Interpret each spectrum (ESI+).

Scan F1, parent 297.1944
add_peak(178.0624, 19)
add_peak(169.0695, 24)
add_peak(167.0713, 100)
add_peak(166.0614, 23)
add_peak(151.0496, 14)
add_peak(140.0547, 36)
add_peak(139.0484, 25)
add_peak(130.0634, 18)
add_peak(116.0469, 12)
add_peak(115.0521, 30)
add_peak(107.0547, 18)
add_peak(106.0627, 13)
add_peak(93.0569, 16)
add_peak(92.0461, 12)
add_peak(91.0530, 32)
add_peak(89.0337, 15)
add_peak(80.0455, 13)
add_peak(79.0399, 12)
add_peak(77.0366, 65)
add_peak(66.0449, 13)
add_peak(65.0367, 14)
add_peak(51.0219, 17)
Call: Composition C19H25N2O+; not identified further. This scan alone may not settle the call. Much of the strong signal is not assigned to this ion. Elutes at 106 s.

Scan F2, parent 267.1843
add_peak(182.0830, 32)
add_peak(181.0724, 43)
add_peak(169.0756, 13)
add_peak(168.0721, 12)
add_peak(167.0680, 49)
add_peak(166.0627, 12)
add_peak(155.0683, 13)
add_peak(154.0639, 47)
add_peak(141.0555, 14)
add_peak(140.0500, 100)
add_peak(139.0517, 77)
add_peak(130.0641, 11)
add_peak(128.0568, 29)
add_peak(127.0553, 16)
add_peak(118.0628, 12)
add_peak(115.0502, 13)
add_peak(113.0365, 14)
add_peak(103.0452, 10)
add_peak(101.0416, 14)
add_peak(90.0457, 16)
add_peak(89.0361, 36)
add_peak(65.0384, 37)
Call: Reads as calcium adduct ion (CaC14H29NO+). Elutes at 105 s.

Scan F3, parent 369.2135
add_peak(235.0893, 70)
add_peak(219.0890, 57)
add_peak(208.0966, 36) = C11H14NO3+
add_peak(207.0867, 85)
add_peak(206.0831, 74)
add_peak(182.0845, 30)
add_peak(180.0807, 52) = C13H10N+
add_peak(179.0705, 33) = C10H11O3+
add_peak(171.0499, 31)
add_peak(168.0769, 29)
add_peak(167.0722, 69)
add_peak(166.0620, 96)
add_peak(142.0517, 47)
add_peak(133.0499, 30)
add_peak(131.0586, 51) = C8H7N2+
add_peak(120.0427, 31) = C7H6NO+
add_peak(117.0555, 38) = C5H9O3+
add_peak(105.0558, 92) = C4H9O3+
add_peak(104.0485, 100) = C7H6N+
add_peak(92.0470, 32)
add_peak(91.0549, 31) = C7H7+
add_peak(65.0374, 26) = C5H5+
Call: Tentative composition C22H29N2O3+. This scan alone may not settle the call. Elutes at 87 s.

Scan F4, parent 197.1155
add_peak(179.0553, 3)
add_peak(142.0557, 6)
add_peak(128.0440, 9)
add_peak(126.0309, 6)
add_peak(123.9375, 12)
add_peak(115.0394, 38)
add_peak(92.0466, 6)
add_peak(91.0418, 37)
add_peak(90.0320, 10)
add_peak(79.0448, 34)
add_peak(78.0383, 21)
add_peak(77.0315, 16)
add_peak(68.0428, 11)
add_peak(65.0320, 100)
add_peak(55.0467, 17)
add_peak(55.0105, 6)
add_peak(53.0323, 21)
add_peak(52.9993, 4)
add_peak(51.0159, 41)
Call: Composition C11H17O3+; not identified further. This scan alone may not settle the call. Much of the strong signal is not assigned to this ion. Elutes at 88 s.

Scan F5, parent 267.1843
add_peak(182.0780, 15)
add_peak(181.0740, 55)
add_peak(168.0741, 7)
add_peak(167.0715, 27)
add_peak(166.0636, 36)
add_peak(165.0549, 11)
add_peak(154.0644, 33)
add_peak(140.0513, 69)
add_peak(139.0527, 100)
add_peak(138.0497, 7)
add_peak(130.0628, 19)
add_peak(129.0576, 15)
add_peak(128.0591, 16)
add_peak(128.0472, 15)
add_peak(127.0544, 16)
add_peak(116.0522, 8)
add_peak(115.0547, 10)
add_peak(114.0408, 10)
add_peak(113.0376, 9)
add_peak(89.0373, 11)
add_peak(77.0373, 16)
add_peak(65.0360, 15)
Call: Reads as calcium adduct ion (CaC14H29NO+). Elutes at 106 s.

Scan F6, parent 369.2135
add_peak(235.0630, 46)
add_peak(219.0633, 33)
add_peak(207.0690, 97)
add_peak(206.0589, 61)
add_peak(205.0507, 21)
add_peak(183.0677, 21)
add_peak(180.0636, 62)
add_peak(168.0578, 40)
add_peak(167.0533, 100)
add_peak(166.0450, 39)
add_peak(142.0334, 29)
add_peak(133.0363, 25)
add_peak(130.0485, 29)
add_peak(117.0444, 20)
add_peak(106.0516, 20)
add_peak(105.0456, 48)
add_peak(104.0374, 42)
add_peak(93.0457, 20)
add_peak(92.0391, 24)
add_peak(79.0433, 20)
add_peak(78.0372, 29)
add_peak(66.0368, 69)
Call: Tentative composition C22H29N2O3+. This scan alone may not settle the call. Much of the strong signal is not assigned to this ion. Elutes at 87 s.

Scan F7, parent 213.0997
add_peak(167.0787, 21)
add_peak(141.0551, 26)
add_peak(140.0549, 23)
add_peak(139.0501, 100)
add_peak(130.0684, 21)
add_peak(127.0506, 29)
add_peak(118.0552, 21)
add_peak(116.0493, 24) = C8H6N+ (loss of C5H7NO)
add_peak(115.0541, 62) = C9H7+ (loss of C4H6N2O)
add_peak(103.0530, 40) = C8H7+
add_peak(93.0545, 29)
add_peak(91.0526, 82) = C7H7+
add_peak(90.0326, 34) = C6H4N+
add_peak(89.0365, 36)
add_peak(80.0490, 31) = C5H6N+
add_peak(78.0316, 20)
add_peak(77.0371, 85) = C6H5+
add_peak(66.0444, 25)
add_peak(65.0381, 32) = C5H5+
add_peak(64.0296, 60)
add_peak(53.0388, 25) = C4H5+
add_peak(51.0221, 42) = C4H3+
Call: Ion C13H13N2O+, likely [M+H]+ of C13H12N2O; structure open. This scan alone may not settle the call. Elutes at 104 s.
Possible structures for C13H12N2O [M+H]+ (probability): (4-phenyldiazenylphenyl)methanol, OCc1ccc(N=Nc2ccccc2)cc1, p=7%; 2-methyl-4-phenyldiazenylphenol, Cc1cc(N=Nc2ccccc2)ccc1O, p=7%; not listed, p=86%

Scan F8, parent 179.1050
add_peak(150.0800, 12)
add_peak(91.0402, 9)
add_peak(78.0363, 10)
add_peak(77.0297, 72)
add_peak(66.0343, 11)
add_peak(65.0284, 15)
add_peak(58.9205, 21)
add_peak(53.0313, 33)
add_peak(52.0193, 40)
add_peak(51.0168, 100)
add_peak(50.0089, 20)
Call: Tentative composition C11H15O2+. This scan alone may not settle the call. Much of the strong signal is not assigned to this ion. Elutes at 88 s.

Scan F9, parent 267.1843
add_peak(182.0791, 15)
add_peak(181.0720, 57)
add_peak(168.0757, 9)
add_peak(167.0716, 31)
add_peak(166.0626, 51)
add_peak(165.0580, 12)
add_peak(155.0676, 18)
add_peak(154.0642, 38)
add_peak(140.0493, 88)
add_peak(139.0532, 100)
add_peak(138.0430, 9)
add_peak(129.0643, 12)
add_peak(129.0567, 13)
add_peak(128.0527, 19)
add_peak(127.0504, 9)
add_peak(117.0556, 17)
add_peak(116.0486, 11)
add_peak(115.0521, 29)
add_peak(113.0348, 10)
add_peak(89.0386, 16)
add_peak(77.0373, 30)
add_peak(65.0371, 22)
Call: Reads as calcium adduct ion (CaC14H29NO+). Elutes at 105 s.

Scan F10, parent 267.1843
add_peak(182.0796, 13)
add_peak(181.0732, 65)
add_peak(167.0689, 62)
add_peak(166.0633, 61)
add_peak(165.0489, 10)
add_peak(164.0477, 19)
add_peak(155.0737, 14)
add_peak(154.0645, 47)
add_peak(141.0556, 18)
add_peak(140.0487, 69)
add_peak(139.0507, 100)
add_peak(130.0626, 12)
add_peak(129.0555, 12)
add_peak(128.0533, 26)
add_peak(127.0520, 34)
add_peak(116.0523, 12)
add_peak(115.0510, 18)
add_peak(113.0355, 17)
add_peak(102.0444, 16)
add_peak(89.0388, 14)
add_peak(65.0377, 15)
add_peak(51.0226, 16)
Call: Reads as calcium adduct ion (CaC14H29NO+). Elutes at 104 s.

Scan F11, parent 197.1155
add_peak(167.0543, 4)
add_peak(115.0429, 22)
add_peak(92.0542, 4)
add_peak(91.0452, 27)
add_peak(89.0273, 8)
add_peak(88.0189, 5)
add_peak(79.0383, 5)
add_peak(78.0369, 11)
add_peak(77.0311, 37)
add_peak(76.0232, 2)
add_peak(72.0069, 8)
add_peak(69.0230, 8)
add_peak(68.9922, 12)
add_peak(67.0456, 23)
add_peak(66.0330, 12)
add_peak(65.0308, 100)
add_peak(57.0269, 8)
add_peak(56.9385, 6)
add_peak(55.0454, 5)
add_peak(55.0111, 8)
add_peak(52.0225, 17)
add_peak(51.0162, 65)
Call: Composition C11H17O3+; not identified further. This scan alone may not settle the call. Much of the strong signal is not assigned to this ion. Elutes at 86 s.

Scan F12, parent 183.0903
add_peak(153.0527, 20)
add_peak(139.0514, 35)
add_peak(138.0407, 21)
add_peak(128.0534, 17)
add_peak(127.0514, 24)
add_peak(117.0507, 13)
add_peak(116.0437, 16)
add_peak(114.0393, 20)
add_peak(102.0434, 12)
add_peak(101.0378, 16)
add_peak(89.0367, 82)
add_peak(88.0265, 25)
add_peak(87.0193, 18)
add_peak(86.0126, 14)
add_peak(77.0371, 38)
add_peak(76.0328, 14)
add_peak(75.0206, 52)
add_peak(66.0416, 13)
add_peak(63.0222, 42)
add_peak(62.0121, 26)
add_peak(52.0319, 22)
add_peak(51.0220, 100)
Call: Composition C12H11N2+; not identified further. This scan alone may not settle the call. Much of the strong signal is not assigned to this ion. Elutes at 106 s.

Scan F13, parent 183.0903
add_peak(139.0548, 20) = C11H7+ (loss of CH4N2)
add_peak(128.0466, 22)
add_peak(127.0516, 32)
add_peak(113.0361, 25)
add_peak(105.0456, 16) = C6H5N2+ (loss of C6H6)
add_peak(103.0527, 19) = C8H7+ (loss of C4H4N2)
add_peak(102.0454, 46)
add_peak(101.0356, 23)
add_peak(89.0360, 100)
add_peak(88.0232, 18)
add_peak(87.0223, 21)
add_peak(86.0146, 18)
add_peak(79.0395, 25)
add_peak(78.0441, 28)
add_peak(78.0321, 18) = C5H4N+
add_peak(77.0364, 92)
add_peak(74.0140, 23)
add_peak(65.0375, 30) = C5H5+
add_peak(63.0227, 93) = C5H3+
add_peak(53.0380, 30) = C4H5+
add_peak(52.0314, 16)
add_peak(51.0212, 45) = C4H3+
Call: Ion C12H11N2+, likely [M+H]+ of C12H10N2; structure open. Elutes at 105 s.
Possible structures for C12H10N2 [M+H]+ (probability): 5,10-dihydrophenazine, c1ccc2c(c1)Nc1ccccc1N2, p=7%; 9H-carbazol-3-amine, Nc1ccc2[nH]c3ccccc3c2c1, p=5%; not listed, p=88%

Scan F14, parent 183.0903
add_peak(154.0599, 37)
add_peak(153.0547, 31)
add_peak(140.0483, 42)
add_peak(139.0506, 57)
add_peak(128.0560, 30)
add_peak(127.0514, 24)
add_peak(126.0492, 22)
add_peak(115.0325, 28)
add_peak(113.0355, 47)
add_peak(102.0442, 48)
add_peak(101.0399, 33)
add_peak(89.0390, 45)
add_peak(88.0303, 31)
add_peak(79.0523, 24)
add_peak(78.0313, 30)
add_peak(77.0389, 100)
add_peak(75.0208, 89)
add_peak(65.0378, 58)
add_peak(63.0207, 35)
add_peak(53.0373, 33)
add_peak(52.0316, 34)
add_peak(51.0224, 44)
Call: Composition C12H11N2+; not identified further. This scan alone may not settle the call. Much of the strong signal is not assigned to this ion. Elutes at 105 s.

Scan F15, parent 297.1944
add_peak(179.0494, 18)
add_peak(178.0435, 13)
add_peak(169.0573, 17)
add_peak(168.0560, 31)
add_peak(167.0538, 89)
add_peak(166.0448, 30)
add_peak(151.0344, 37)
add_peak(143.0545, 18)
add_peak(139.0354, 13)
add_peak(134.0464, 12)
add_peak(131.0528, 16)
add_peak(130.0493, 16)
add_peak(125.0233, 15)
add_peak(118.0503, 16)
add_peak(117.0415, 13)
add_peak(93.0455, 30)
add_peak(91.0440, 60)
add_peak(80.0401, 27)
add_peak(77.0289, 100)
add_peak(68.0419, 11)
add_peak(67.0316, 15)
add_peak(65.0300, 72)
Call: Composition C19H25N2O+; not identified further. This scan alone may not settle the call. Much of the strong signal is not assigned to this ion. Elutes at 102 s.

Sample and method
Species: Antarctic bacteria
Acquired on: Agilent QTOF
Preparation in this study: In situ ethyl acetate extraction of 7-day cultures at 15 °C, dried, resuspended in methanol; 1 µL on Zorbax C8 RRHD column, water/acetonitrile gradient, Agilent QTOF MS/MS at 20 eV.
Treatment: lipopolysaccharide (LPS)
Medium: CGA
Dataset: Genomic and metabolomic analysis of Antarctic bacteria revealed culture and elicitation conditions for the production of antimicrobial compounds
Tags: Metabolome, Antarctic, Bacteria
Repository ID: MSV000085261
